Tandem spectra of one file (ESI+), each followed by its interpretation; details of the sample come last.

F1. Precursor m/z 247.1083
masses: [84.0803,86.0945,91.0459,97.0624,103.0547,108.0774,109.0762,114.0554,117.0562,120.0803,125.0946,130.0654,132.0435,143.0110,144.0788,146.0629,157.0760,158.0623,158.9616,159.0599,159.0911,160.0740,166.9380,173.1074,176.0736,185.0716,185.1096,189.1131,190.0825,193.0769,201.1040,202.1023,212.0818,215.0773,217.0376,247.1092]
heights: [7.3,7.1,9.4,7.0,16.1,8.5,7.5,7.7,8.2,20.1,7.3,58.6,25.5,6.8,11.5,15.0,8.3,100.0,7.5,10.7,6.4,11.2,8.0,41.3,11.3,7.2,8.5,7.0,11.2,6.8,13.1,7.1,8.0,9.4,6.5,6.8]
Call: Losses from the precursor: C2H2O3 to 173.1074. Ion C13H15N2O3+, likely [M+H]+ of C13H14N2O3; structure open. RT 1.0 min.
Chance of each structure for C13H14N2O3 [M+H]+: 2-[(1-methylindole-6-carbonyl)amino]propanoic acid, CC(NC(=O)c1ccc2ccn(C)c2c1)C(=O)O (0.15); NC1CCc2cccc3c2N(C1=O)C(C(=O)O)C3 (0.04); 2-[(1-methylindole-5-carbonyl)amino]propanoic acid, CC(NC(=O)c1ccc2c(ccn2C)c1)C(=O)O (0.04); other (0.77)

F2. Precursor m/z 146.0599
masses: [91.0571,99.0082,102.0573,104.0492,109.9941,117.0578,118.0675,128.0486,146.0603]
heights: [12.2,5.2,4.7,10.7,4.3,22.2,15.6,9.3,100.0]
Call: Losses from the precursor: H2O to 128.0486, C2H2O to 104.0492. Best ion formula, uncertain: C9H8NO+. RT 1.1 min.

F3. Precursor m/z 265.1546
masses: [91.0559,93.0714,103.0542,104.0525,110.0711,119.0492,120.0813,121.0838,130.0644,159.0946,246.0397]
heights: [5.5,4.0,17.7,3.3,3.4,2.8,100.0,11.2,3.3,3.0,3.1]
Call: Ion C14H21N2O3+, likely [M+H]+ of C14H20N2O3; structure open. A better scan would help confirm this. RT 1.3 min.

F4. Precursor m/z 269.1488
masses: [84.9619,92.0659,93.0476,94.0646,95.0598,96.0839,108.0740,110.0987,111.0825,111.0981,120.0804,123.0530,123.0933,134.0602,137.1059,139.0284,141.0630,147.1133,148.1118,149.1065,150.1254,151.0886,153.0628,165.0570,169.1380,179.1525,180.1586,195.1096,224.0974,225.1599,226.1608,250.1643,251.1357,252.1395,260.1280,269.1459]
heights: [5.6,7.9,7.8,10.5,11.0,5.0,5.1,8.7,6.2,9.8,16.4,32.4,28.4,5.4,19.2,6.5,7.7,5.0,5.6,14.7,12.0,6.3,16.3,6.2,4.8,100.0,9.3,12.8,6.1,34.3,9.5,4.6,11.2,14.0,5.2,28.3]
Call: Losses from the precursor: CO2 to 225.1599, C5H8O4 to 137.1059. Best ion formula, uncertain: C13H21N2O4+. RT 2.1 min.

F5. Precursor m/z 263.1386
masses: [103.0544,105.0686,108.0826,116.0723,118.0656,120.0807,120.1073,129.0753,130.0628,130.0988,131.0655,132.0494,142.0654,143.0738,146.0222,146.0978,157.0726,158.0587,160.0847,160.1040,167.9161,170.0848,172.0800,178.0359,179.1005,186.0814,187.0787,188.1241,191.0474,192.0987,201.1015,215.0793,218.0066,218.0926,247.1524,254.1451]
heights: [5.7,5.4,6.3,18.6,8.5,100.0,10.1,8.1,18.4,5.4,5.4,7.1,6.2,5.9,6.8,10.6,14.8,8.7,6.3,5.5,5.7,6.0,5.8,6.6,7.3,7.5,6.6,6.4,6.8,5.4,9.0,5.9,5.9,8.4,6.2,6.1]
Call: Main product ions: 201.1015 C12H13N2O+, 142.0654 C10H8N+, 120.0807 C8H10N+, 118.0656 C8H8N+, 103.0544 C8H7+. Ion C14H19N2O3+, likely [M+H]+ of C14H18N2O3; structure open. Likely class: Carboxylic acids and derivatives. RT 2.1 min.

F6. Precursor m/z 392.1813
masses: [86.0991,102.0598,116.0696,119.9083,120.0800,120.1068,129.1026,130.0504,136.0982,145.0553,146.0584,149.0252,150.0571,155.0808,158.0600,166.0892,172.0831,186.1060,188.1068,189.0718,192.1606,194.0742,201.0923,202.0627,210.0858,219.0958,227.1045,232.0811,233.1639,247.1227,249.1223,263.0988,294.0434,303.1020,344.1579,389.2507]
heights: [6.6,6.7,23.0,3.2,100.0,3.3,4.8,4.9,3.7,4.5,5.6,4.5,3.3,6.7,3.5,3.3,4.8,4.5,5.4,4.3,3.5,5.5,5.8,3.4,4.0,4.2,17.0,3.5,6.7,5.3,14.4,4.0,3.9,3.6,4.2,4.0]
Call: By mass alone: 120.0800 C8H10N+, 116.0696 C5H10NO2+. Often a marker: 120.0800 (phenylalanine immonium); isomers are possible. No confident formula. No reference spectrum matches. RT 2.3 min.

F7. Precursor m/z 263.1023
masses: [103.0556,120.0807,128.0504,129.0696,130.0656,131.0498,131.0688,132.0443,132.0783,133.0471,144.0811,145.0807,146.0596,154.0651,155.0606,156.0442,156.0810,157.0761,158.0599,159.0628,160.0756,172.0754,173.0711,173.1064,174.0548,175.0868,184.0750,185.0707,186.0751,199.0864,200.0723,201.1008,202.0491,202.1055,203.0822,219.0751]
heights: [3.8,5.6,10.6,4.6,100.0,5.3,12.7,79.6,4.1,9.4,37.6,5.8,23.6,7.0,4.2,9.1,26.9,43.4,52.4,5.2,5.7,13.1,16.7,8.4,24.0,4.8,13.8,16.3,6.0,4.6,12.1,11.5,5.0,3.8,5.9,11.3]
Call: Formula candidates: C13H15N2O4+ (score 0.66, explains 82%). Top candidate: [M+H]+ of C13H14N2O4. If C13H15N2O4+: peaks explained: 132.0443 C8H6NO+, 130.0656 C9H8N+. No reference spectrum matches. RT 2.4 min.

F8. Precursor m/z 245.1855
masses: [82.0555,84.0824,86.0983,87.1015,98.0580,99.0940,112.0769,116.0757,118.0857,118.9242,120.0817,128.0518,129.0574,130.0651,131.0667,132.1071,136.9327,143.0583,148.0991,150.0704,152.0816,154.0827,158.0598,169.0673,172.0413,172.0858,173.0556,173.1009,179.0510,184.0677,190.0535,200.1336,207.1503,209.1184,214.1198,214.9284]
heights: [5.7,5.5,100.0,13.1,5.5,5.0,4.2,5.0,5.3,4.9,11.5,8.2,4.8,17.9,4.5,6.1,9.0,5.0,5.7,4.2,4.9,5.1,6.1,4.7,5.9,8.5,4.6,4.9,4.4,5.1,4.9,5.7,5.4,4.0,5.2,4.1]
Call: Ion C12H25N2O3+, likely [M+H]+ of C12H24N2O3; structure open. Much of the strong signal is not assigned to this ion. RT 2.1 min.

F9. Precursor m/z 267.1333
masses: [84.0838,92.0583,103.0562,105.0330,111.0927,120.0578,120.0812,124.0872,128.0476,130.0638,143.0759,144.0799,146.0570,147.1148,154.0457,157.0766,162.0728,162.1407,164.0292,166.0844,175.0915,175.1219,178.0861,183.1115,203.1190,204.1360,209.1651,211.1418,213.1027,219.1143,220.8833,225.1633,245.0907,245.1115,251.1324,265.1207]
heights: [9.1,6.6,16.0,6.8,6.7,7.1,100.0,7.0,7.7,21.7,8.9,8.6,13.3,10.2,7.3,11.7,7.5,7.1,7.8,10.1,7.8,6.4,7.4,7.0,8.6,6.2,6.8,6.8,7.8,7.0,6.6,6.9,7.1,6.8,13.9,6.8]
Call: Peaks explained: 157.0766 C10H9N2+, 120.0812 C8H10N+. Best ion formula, uncertain: C13H19N2O4+. Likely class: Carboxylic acids and derivatives. RT 0.9 min.

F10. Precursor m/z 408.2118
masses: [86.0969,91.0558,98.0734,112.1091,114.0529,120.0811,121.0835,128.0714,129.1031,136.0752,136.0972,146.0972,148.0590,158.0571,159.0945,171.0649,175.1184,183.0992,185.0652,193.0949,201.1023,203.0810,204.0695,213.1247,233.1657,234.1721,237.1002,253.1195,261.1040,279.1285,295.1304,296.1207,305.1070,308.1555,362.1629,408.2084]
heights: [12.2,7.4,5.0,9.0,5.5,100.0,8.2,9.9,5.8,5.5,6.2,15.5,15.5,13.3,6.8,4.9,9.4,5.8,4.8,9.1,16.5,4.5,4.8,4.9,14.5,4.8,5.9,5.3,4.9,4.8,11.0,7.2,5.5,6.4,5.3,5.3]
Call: Best ion formula, uncertain: C20H30N3O6+. A better scan would help confirm this. RT 2.4 min.
Chance of each structure for C20H29N3O6 [M+H]+: Phe-Leu-Glu, CC(C)CC(NC(=O)C(N)Cc1ccccc1)C(=O)NC(CCC(=O)O)C(=O)O (0.08); Phe-Glu-Ile, CCC(C)C(NC(=O)C(CCC(=O)O)NC(=O)C(N)Cc1ccccc1)C(=O)O (0.07); Phe-Ile-Glu, CCC(C)C(NC(=O)C(N)Cc1ccccc1)C(=O)NC(CCC(=O)O)C(=O)O (0.07); Phe-Glu-Leu, CC(C)CC(NC(=O)C(CCC(=O)O)NC(=O)C(N)Cc1ccccc1)C(=O)O (0.05); Leu-Phe-Glu, CC(C)CC(N)C(=O)NC(Cc1ccccc1)C(=O)NC(CCC(=O)O)C(=O)O (0.05); other (0.68)

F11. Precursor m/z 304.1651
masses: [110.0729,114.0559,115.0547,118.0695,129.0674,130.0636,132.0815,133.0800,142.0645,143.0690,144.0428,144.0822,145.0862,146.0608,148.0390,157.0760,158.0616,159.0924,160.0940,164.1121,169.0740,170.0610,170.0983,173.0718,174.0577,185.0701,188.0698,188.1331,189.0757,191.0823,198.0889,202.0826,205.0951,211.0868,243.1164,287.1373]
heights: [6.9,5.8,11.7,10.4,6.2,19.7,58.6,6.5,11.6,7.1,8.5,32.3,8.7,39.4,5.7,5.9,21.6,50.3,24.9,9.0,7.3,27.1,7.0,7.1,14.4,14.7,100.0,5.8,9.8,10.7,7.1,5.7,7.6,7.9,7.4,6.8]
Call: Tentatively tryptophylvaline, CC(C)C(NC(=O)C(N)Cc1c[nH]c2ccccc12)C(=O)O or a related isomer (C16H21N3O3, [M+H]+). Likely class: Carboxylic acids and derivatives. A better scan would help confirm this. RT 2.4 min.
Chance of each structure for C16H21N3O3 [M+H]+: tryptophylvaline, CC(C)C(NC(=O)C(N)Cc1c[nH]c2ccccc12)C(=O)O (0.67); other (0.33)

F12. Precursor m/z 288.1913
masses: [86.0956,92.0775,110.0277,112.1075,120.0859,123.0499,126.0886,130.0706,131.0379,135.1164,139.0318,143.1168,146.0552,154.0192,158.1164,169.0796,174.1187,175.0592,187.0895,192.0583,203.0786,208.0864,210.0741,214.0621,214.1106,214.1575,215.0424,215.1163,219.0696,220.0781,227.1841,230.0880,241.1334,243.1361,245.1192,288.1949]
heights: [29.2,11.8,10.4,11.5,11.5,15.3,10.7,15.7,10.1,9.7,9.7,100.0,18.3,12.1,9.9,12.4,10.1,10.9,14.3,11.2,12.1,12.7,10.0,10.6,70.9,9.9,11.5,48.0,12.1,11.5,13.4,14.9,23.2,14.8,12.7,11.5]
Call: By mass alone: 135.1164 C10H15+, 86.0956 C5H12N+. Often a marker: 86.0956 (leucine or isoleucine immonium); isomers are possible. No confident formula. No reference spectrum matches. RT 1.7 min.

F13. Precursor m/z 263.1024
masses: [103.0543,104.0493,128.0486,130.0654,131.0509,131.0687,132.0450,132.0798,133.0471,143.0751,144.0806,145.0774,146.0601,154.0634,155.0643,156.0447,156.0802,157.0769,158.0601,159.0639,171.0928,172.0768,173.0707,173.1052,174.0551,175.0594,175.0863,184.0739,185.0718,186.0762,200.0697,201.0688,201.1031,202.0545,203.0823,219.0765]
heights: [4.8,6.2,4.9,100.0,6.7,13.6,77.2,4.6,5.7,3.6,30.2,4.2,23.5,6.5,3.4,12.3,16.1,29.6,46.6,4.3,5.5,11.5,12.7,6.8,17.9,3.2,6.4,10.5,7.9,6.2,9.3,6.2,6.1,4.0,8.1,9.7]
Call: Best ion formula, uncertain: C13H15N2O4+. A better scan would help confirm this. RT 1.6 min.
Chance of each structure for C13H14N2O4 [M+H]+: CC(=O)N1C(C(=O)O)CC2(O)c3ccccc3NC12 (0.21); other (0.79)

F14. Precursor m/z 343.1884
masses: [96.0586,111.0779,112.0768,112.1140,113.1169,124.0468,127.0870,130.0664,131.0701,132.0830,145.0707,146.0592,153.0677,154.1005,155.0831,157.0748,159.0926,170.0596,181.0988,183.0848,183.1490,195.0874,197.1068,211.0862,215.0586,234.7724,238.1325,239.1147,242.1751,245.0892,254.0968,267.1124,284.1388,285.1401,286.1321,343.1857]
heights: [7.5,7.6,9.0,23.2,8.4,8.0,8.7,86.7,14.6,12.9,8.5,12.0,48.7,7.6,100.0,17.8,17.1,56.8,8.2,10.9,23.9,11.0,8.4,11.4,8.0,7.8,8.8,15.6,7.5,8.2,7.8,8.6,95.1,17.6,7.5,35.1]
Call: Best ion formula, uncertain: C17H23N6O2+. A better scan would help confirm this. RT 1.0 min.

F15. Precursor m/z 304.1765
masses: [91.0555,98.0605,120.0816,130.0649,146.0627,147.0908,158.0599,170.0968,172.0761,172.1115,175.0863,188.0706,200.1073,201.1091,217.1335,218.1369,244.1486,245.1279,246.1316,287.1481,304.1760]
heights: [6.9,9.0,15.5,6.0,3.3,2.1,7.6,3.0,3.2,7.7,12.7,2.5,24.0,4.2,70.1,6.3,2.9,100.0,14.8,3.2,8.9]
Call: Main product ions: 245.1279 C14H17N2O2+, 217.1335 C13H17N2O+, 200.1073 C13H14NO+, 175.0863 C10H11N2O+. [M+H]+ of C15H21N5O2; probably N=C(N)NCCCC1NC(=O)C(Cc2ccccc2)NC1=O or a near isomer. Likely class: Carboxylic acids and derivatives. RT 0.8 min.
Chance of each structure for C15H21N5O2 [M+H]+: N=C(N)NCCCC1NC(=O)C(Cc2ccccc2)NC1=O (0.78); other (0.22)

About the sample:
Sample origin: Mus musculus
Acquired on: impact
Extract: methanol-water (1:1)
Method: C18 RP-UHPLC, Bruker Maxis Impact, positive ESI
Health: healthy
Material: caecum tissue
Dataset: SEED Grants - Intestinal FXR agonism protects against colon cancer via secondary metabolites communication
